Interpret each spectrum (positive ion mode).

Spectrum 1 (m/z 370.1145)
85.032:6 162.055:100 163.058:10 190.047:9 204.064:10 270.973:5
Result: Ion formula probably C16H20NO9+. Confidence 0.51. Retention 2.2 min.
Fragment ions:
- 162.055 C9H8NO2+

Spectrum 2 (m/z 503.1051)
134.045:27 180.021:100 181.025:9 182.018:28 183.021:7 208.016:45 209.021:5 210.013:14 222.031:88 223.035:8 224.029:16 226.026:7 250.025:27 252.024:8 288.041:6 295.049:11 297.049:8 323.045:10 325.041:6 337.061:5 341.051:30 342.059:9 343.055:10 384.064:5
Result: Ion formula probably C20H24ClN2O11+. Confidence 0.59. Retention 3.1 min.
Fragment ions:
- 134.045 C4H8NO4+
- 180.021 C9H7ClNO+
- 208.016 C10H7ClNO2+
- 222.031 C11H9ClNO2+
- 226.026 C10H9ClNO3+
- 295.049 C13H12ClN2O4+
- 297.049 C9H14ClN2O7+
- 341.051 C14H13O10+
- 342.059 C11H17ClNO9+
- 343.055 C10H16ClN2O9+

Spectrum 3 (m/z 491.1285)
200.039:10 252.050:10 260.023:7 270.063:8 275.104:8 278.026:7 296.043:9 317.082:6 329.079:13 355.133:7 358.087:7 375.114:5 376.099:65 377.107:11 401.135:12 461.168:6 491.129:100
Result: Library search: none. Formula: undetermined. Retention 1.4 min.

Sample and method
Source given for the study: food metagenome
Instrument: maXis
Preparation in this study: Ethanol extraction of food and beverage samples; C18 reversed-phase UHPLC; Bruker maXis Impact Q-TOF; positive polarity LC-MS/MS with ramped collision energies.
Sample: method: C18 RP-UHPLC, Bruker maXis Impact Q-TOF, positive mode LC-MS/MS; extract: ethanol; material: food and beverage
Project: Global Foodomics dataset 3500
Keywords: food
